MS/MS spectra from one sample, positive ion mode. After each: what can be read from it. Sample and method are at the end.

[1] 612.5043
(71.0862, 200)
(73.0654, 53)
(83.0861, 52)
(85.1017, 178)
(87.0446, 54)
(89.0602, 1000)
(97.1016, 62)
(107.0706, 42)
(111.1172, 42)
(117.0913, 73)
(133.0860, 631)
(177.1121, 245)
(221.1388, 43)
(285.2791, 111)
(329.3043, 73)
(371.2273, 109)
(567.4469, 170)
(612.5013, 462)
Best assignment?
Tentatively CCCCCCCCCCCCCCCCOCCOCCOCCOCCOCCOCCOCCOCCO or a related isomer (C32H66O9, [M+NH4]+). Likely class: Organooxygen compounds. Retention 14.3 min.
Peak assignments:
  m/z 612.5013 C32H70NO9+ precursor
  m/z 567.4469 C30H63O9+
  m/z 371.2273 C16H35O9+
  m/z 285.2791 C18H37O2+
  m/z 117.0913 C6H13O2+
  m/z 111.1172 C8H15+
  m/z 107.0706 C4H11O3+
  m/z 97.1016 C7H13+
  m/z 87.0446 C4H7O2+
  m/z 85.1017 C6H13+
  m/z 83.0861 C6H11+
  m/z 73.0654 C4H9O+
  m/z 71.0862 C5H11+
Possible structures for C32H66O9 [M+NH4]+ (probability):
  CCCCCCCCCCCCCCCCOCCOCCOCCOCCOCCOCCOCCOCCO (0.39)
  other (0.61)

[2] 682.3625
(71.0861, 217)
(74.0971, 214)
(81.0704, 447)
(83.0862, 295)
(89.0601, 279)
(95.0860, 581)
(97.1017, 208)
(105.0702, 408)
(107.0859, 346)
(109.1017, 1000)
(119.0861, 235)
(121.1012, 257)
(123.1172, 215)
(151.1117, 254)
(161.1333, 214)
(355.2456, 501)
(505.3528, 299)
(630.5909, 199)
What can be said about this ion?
Small ions: 161.1333 C12H17+, 151.1117 C10H15O+, 123.1172 C9H15+, 121.1012 C9H13+, 119.0861 C9H11+, 109.1017 C8H13+, 107.0859 C8H11+, 105.0702 C8H9+, 97.1017 C7H13+, 95.0860 C7H11+, 89.0601 C4H9O2+, 83.0862 C6H11+, 81.0704 C6H9+, 74.0971 C4H12N+, 71.0861 C5H11+. Possible markers: 89.0601 (polyethylene glycol unit). Tentative formulas, best first: C35H56NO10S+ 0.40. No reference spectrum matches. Retention 14.2 min.

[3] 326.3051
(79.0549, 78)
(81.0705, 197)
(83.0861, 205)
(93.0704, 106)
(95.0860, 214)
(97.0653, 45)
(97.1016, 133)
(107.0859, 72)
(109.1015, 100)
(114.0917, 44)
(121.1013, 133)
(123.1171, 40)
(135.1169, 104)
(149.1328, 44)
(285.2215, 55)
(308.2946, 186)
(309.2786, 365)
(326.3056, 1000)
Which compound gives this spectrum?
Tentatively the lipid NAE 18:1 (C20H39NO2, [M+H]+). Retention 14.0 min.
Peak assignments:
  m/z 326.3056 C20H40NO2+ precursor
  m/z 309.2786 C20H37O2+
  m/z 308.2946 C20H38NO+
  m/z 149.1328 C11H17+
  m/z 135.1169 C10H15+
  m/z 123.1171 C9H15+
  m/z 121.1013 C9H13+
  m/z 114.0917 C6H12NO+
  m/z 109.1015 C8H13+
  m/z 107.0859 C8H11+
  m/z 97.1016 C7H13+
  m/z 97.0653 C6H9O+
  m/z 95.0860 C7H11+
  m/z 93.0704 C7H9+
  m/z 83.0861 C6H11+
  m/z 81.0705 C6H9+
  m/z 79.0549 C6H7+

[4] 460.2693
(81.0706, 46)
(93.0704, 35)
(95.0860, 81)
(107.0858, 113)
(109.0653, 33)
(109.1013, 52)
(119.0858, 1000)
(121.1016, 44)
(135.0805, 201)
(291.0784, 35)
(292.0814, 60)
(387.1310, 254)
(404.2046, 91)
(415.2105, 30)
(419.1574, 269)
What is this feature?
Likely formula C25H35N5O2 ([M+Na]+, ion C25H35N5NaO2+). This scan alone may not settle the call. Retention 14.2 min.
Peak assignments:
  m/z 292.0814 C13H11N5NaO2+
  m/z 135.0805 C9H11O+
  m/z 121.1016 C9H13+
  m/z 119.0858 C9H11+
  m/z 109.1013 C8H13+
  m/z 107.0858 C8H11+
  m/z 95.0860 C7H11+
  m/z 81.0706 C6H9+
Possible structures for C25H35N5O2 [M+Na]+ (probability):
  N=C(N)c1ccc(OCCCC2CCN(CCCOc3ccc(C(=N)N)cc3)CC2)cc1 (0.12)
  other (0.88)

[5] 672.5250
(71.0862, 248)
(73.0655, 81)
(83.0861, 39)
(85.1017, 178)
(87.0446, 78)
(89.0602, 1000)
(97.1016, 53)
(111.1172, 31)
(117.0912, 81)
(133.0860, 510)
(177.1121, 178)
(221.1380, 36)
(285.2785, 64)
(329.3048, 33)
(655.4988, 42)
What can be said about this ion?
Tentatively CCCCCCCCCCCCCCOCCOCCOCCOCCOCCOCCOCCOCCOCCOCCO or a related isomer (C34H70O11, [M+NH4]+). Likely class: Organooxygen compounds. Retention 14.2 min.
Peak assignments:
  m/z 655.4988 C34H71O11+
  m/z 285.2785 C18H37O2+
  m/z 177.1121 C8H17O4+
  m/z 133.0860 C6H13O3+
  m/z 117.0912 C6H13O2+
  m/z 97.1016 C7H13+
  m/z 89.0602 C4H9O2+
  m/z 87.0446 C4H7O2+
  m/z 85.1017 C6H13+
  m/z 73.0655 C4H9O+
  m/z 71.0862 C5H11+
Possible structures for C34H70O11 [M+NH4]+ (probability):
  CCCCCCCCCCCCCCOCCOCCOCCOCCOCCOCCOCCOCCOCCOCCO (0.58)
  other (0.42)

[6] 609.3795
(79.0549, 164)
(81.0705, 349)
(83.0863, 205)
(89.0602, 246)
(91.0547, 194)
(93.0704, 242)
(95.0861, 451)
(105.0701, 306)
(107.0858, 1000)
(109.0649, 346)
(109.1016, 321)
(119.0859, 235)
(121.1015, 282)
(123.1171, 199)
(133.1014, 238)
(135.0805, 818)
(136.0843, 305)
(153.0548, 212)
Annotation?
Small ions: 153.0548 C8H9O3+, 135.0805 C9H11O+, 133.1014 C10H13+, 123.1171 C9H15+, 121.1015 C9H13+, 119.0859 C9H11+, 109.1016 C8H13+, 109.0649 C7H9O+, 107.0858 C8H11+, 105.0701 C8H9+, 95.0861 C7H11+, 93.0704 C7H9+, 91.0547 C7H7+, 89.0602 C4H9O2+, 83.0863 C6H11+, 81.0705 C6H9+, 79.0549 C6H7+. Possible markers: 91.0547 (benzyl or tropylium), 89.0602 (polyethylene glycol unit). Formula: undetermined. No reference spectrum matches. Retention 14.0 min.

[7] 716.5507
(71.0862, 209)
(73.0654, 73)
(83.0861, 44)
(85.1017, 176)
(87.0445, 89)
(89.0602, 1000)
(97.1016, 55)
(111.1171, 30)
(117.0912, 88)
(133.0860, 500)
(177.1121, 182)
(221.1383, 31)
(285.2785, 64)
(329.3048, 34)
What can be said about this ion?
Tentatively CCCCCCCCCCCCCCOCCOCCOCCOCCOCCOCCOCCOCCOCCOCCOCCO or a related isomer (C36H74O12, [M+NH4]+). Likely class: Organooxygen compounds. Retention 14.2 min.
Peak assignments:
  m/z 285.2785 C18H37O2+
  m/z 177.1121 C8H17O4+
  m/z 133.0860 C6H13O3+
  m/z 117.0912 C6H13O2+
  m/z 97.1016 C7H13+
  m/z 89.0602 C4H9O2+
  m/z 87.0445 C4H7O2+
  m/z 85.1017 C6H13+
  m/z 83.0861 C6H11+
  m/z 73.0654 C4H9O+
  m/z 71.0862 C5H11+
Possible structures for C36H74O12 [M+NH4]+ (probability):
  CCCCCCCCCCCCCCOCCOCCOCCOCCOCCOCCOCCOCCOCCOCCOCCO (0.55)
  other (0.45)

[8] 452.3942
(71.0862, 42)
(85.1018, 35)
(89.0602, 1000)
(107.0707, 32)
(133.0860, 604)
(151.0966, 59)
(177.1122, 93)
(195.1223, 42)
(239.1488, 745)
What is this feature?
[M+NH4]+ of C24H50O6; probably CCCCCCCCCCCCCCOCCOCCOCCOCCOCCO or a near isomer. Likely class: Organooxygen compounds. Retention 14.0 min.
Peak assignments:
  m/z 239.1488 C10H23O6+
  m/z 195.1223 C8H19O5+
  m/z 151.0966 C6H15O4+
  m/z 71.0862 C5H11+
Possible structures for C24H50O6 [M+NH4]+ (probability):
  CCCCCCCCCCCCCCOCCOCCOCCOCCOCCO (0.75)
  other (0.25)

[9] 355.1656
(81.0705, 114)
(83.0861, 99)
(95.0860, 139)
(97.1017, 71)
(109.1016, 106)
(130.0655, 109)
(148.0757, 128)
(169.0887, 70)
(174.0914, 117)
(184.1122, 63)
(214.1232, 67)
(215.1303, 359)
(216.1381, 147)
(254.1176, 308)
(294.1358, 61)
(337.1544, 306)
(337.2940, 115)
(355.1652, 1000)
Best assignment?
Tentatively Asperorydine H, CNc1cccc2c1C(=O)C1C3C(O)=C(C(C)=O)C(=O)N3C(C)(C)C1C2 (C20H22N2O4, [M+H]+). Retention 14.2 min.
Peak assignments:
  m/z 355.1652 C20H23N2O4+ precursor
  m/z 337.1544 C20H21N2O3+
  m/z 254.1176 C16H16NO2+
  m/z 216.1381 C14H18NO+
  m/z 215.1303 C14H17NO+•
  m/z 214.1232 C14H16NO+
  m/z 184.1122 C13H14N+
  m/z 174.0914 C11H12NO+
  m/z 169.0887 C12H11N+•
  m/z 148.0757 C9H10NO+
  m/z 130.0655 C9H8N+
  m/z 109.1016 C8H13+
  m/z 97.1017 C7H13+
  m/z 95.0860 C7H11+
  m/z 83.0861 C6H11+
  m/z 81.0705 C6H9+
Possible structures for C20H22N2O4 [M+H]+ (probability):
  Asperorydine H, CNc1cccc2c1C(=O)C1C3C(O)=C(C(C)=O)C(=O)N3C(C)(C)C1C2 (0.58)
  other (0.42)

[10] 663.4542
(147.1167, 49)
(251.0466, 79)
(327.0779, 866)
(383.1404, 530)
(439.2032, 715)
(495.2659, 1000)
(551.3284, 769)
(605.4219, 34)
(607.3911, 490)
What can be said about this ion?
Tentative formulas, best first: C42H64O4P+ 0.58. Top candidate: [M+H]+ of C42H63O4P. Under C42H64O4P+: peaks explained: 607.3911 C38H56O4P+, 551.3284 C34H48O4P+, 495.2659 C30H40O4P+, 439.2032 C26H32O4P+, 383.1404 C22H24O4P+, 327.0779 C18H16O4P+, 251.0466 C12H12O4P+, 147.1167 C11H15+. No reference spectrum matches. Retention 14.0 min.

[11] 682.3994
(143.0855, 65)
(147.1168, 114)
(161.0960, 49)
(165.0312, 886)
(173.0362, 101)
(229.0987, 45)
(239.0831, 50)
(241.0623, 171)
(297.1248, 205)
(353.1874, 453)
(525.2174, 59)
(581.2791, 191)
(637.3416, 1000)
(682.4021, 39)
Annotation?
Precursor loses C2H7N to 637.3416. Small ions: 147.1168 C11H15+, 143.0855 C11H11+. Tentative formulas, best first: C36H62NO7P2+ 0.43. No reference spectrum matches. Retention 14.1 min.

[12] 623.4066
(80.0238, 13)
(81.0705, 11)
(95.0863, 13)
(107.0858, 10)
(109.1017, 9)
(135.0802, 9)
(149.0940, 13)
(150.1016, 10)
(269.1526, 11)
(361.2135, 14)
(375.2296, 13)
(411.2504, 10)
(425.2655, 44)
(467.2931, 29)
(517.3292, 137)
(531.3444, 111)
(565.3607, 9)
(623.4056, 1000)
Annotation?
Likely formula C40H56O4 ([M+Na]+, ion C40H56NaO4+). Likely class: Prenol lipids. This scan alone may not settle the call. Retention 14.1 min.
Peak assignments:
  m/z 623.4056 C40H56NaO4+ precursor
  m/z 531.3444 C33H48NaO4+
  m/z 517.3292 C32H46NaO4+
  m/z 467.2931 C31H40NaO2+
  m/z 411.2504 C24H36NaO4+
  m/z 375.2296 C24H32NaO2+
  m/z 361.2135 C23H30NaO2+
  m/z 269.1526 C16H22NaO2+
  m/z 149.0940 C8H14NaO+
  m/z 135.0802 C9H11O+
  m/z 109.1017 C8H13+
  m/z 107.0858 C8H11+
  m/z 95.0863 C7H11+
  m/z 81.0705 C6H9+
Possible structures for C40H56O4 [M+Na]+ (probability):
  violaxanthin, CC(C=CC=C(C)C=CC12OC1(C)CC(O)CC2(C)C)=CC=CC=C(C)C=CC=C(C)C=CC12OC1(C)CC(O)CC2(C)C (0.05)
  capsorubin, CC(C=CC=C(C)C=CC(=O)C1(C)CC(O)CC1(C)C)=CC=CC=C(C)C=CC=C(C)C=CC(=O)C1(C)CC(O)CC1(C)C (0.04)
  9'-cis-neoxanthin, CC(C=C=C1C(C)(C)CC(O)CC1(C)O)=CC=CC(C)=CC=CC=C(C)C=CC=C(C)C=CC12OC1(C)CC(O)CC2(C)C (0.03)
  other (0.88)

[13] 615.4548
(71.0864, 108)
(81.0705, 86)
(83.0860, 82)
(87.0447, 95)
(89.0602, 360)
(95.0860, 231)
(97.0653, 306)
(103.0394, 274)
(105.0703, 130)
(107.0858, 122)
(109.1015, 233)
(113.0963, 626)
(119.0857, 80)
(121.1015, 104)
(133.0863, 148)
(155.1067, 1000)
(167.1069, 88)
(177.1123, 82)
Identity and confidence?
Small ions: 155.1067 C9H15O2+, 133.0863 C6H13O3+, 121.1015 C9H13+, 119.0857 C9H11+, 113.0963 C7H13O+, 109.1015 C8H13+, 107.0858 C8H11+, 105.0703 C8H9+, 103.0394 C4H7O3+, 97.0653 C6H9O+, 95.0860 C7H11+, 89.0602 C4H9O2+, 87.0447 C4H7O2+, 83.0860 C6H11+, 81.0705 C6H9+. Possible markers: 89.0602 (polyethylene glycol unit). Formula: undetermined. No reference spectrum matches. Retention 14.1 min.

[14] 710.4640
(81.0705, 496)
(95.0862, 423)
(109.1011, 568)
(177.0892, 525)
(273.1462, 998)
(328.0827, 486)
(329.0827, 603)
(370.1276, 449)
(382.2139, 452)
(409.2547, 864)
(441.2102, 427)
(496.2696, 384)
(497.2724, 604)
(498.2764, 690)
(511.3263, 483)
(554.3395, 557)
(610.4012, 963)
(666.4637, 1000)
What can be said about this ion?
Small ions: 109.1011 C8H13+, 95.0862 C7H11+, 81.0705 C6H9+. Formula: undetermined. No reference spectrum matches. Retention 13.9 min.

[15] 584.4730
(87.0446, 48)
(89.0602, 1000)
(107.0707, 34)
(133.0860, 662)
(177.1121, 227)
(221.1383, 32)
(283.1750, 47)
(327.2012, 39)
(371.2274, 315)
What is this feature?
Tentatively CCCCCCCCCCCCCCOCCOCCOCCOCCOCCOCCOCCOCCO or a related isomer (C30H62O9, [M+NH4]+). Likely class: Organooxygen compounds. Retention 14.0 min.
Peak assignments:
  m/z 371.2274 C16H35O9+
  m/z 283.1750 C12H27O7+
  m/z 177.1121 C8H17O4+
  m/z 133.0860 C6H13O3+
  m/z 89.0602 C4H9O2+
  m/z 87.0446 C4H7O2+
Possible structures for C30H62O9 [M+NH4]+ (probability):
  CCCCCCCCCCCCCCOCCOCCOCCOCCOCCOCCOCCOCCO (0.60)
  other (0.40)

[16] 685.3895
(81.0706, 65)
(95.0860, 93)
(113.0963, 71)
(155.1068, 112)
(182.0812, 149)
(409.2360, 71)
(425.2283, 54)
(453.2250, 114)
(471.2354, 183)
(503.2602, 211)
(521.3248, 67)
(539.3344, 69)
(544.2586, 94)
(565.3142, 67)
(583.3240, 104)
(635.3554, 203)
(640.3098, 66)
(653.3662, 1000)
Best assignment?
Best ion formula, uncertain: C37H58NaO10+. This scan alone may not settle the call. Retention 14.1 min.
Peak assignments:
  m/z 653.3662 C36H54NaO9+
  m/z 583.3240 C32H48NaO8+
  m/z 565.3142 C32H46NaO7+
  m/z 539.3344 C31H48NaO6+
  m/z 521.3248 C31H46NaO5+
  m/z 471.2354 C25H36NaO7+
  m/z 453.2250 C25H34NaO6+
  m/z 409.2360 C24H34NaO4+
  m/z 155.1068 C9H15O2+
  m/z 113.0963 C7H13O+
  m/z 95.0860 C7H11+
  m/z 81.0706 C6H9+

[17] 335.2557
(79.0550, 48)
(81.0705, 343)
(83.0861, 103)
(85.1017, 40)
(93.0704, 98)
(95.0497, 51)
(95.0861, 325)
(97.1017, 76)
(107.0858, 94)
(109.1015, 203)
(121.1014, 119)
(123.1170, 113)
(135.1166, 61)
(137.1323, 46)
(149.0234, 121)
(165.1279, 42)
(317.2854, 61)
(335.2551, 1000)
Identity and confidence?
Small ions: 137.1323 C10H17+, 135.1166 C10H15+, 123.1170 C9H15+, 121.1014 C9H13+, 109.1015 C8H13+, 107.0858 C8H11+, 97.1017 C7H13+, 95.0861 C7H11+, 95.0497 C6H7O+, 93.0704 C7H9+, 85.1017 C6H13+, 83.0861 C6H11+, 81.0705 C6H9+, 79.0550 C6H7+. Tentative formulas, best first: C19H36NaO3+ 0.15. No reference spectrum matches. Retention 14.0 min.

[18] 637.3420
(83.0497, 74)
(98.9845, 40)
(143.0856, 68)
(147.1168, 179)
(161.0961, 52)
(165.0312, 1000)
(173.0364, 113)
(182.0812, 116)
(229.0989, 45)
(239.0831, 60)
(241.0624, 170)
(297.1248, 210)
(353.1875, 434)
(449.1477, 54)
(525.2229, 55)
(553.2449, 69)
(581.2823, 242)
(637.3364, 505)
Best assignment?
Precursor loses C4H8 to 581.2823. Small ions: 161.0961 C11H13O+, 147.1168 C11H15+, 143.0856 C11H11+, 83.0497 C5H7O+. Formula: undetermined. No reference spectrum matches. Retention 14.1 min.

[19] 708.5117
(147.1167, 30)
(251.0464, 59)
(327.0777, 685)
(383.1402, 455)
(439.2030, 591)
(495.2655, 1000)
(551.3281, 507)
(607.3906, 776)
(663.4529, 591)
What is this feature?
Tentative formulas, best first: C44H71NO4P+ 0.12. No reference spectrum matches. Retention 14.0 min.

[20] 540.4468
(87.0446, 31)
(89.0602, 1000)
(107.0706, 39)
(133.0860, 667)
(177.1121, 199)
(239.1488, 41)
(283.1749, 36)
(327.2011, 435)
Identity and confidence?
Tentatively CCCCCCCCCCCCCCOCCOCCOCCOCCOCCOCCOCCO or a related isomer (C28H58O8, [M+NH4]+). Likely class: Organooxygen compounds. Retention 14.0 min.
Peak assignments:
  m/z 327.2011 C14H31O8+
  m/z 239.1488 C10H23O6+
Possible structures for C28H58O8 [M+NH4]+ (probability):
  CCCCCCCCCCCCCCOCCOCCOCCOCCOCCOCCOCCO (0.61)
  other (0.39)

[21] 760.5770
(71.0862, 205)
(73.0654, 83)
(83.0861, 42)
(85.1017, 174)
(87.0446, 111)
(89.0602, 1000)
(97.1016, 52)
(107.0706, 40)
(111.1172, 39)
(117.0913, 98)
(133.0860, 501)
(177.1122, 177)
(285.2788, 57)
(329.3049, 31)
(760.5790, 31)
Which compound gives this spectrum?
Tentatively CCCCCCCCCCCCCCOCCOCCOCCOCCOCCOCCOCCOCCOCCOCCOCCOCCO or a related isomer (C38H78O13, [M+NH4]+). Likely class: Organooxygen compounds. Retention 14.2 min.
Peak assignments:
  m/z 760.5790 C38H82NO13+ precursor
  m/z 285.2788 C18H37O2+
  m/z 177.1122 C8H17O4+
  m/z 133.0860 C6H13O3+
  m/z 117.0913 C6H13O2+
  m/z 97.1016 C7H13+
  m/z 89.0602 C4H9O2+
  m/z 87.0446 C4H7O2+
  m/z 85.1017 C6H13+
  m/z 83.0861 C6H11+
  m/z 73.0654 C4H9O+
  m/z 71.0862 C5H11+
Possible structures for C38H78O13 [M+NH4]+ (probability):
  CCCCCCCCCCCCCCOCCOCCOCCOCCOCCOCCOCCOCCOCCOCCOCCOCCO (0.52)
  other (0.48)

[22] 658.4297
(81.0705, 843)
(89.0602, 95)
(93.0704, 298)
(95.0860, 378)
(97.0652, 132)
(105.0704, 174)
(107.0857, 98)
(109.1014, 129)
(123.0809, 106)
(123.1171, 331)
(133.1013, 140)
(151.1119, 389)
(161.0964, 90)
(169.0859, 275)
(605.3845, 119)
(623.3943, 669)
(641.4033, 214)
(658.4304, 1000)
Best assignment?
Best ion formula, uncertain: C38H60NO8+. Retention 14.3 min.
Peak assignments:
  m/z 658.4304 C38H60NO8+ precursor
  m/z 623.3943 C38H55O7+
  m/z 605.3845 C38H53O6+
  m/z 169.0859 C9H13O3+
  m/z 161.0964 C11H13O+
  m/z 151.1119 C10H15O+
  m/z 133.1013 C10H13+
  m/z 123.1171 C9H15+
  m/z 123.0809 C8H11O+
  m/z 109.1014 C8H13+
  m/z 107.0857 C8H11+
  m/z 105.0704 C8H9+
  m/z 97.0652 C6H9O+
  m/z 95.0860 C7H11+
  m/z 93.0704 C7H9+
  m/z 81.0705 C6H9+

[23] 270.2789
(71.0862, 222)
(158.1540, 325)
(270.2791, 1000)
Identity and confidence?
Likely formula C17H35NO ([M+H]+, ion C17H36NO+). Retention 14.0 min.
Peak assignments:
  m/z 270.2791 C17H36NO+ precursor
  m/z 158.1540 C9H20NO+
  m/z 71.0862 C5H11+
Possible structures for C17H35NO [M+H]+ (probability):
  N-octylnonanamide, CCCCCCCCNC(=O)CCCCCCCC (0.12)
  other (0.88)

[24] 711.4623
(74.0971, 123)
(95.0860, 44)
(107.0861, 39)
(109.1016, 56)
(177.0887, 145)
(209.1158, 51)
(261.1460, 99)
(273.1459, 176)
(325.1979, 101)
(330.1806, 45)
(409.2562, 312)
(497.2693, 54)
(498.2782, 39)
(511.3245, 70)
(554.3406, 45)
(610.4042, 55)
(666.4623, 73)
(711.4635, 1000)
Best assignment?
Small ions: 109.1016 C8H13+, 107.0861 C8H11+, 95.0860 C7H11+, 74.0971 C4H12N+. Formula: undetermined. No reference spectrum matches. Retention 14.1 min.

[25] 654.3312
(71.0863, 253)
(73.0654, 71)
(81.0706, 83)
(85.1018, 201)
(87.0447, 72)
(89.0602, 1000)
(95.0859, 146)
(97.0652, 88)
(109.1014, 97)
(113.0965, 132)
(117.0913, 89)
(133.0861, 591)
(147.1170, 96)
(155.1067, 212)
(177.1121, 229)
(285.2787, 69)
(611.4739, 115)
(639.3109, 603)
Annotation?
Best ion formula, uncertain: C33H54NO8P2+. This scan alone may not settle the call. Retention 14.2 min.
Peak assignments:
  m/z 639.3109 C32H51NO8P2+•
  m/z 285.2787 C18H37O2+
  m/z 155.1067 C9H15O2+
  m/z 147.1170 C11H15+
  m/z 117.0913 C6H13O2+
  m/z 113.0965 C7H13O+
  m/z 109.1014 C8H13+
  m/z 97.0652 C6H9O+
  m/z 95.0859 C7H11+
  m/z 87.0447 C4H7O2+
  m/z 85.1018 C6H13+
  m/z 81.0706 C6H9+
  m/z 73.0654 C4H9O+
  m/z 71.0863 C5H11+

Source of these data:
Organism listed for the study: Streptomyces
Instrument: Q Exactive
Extract: methanol
Dataset: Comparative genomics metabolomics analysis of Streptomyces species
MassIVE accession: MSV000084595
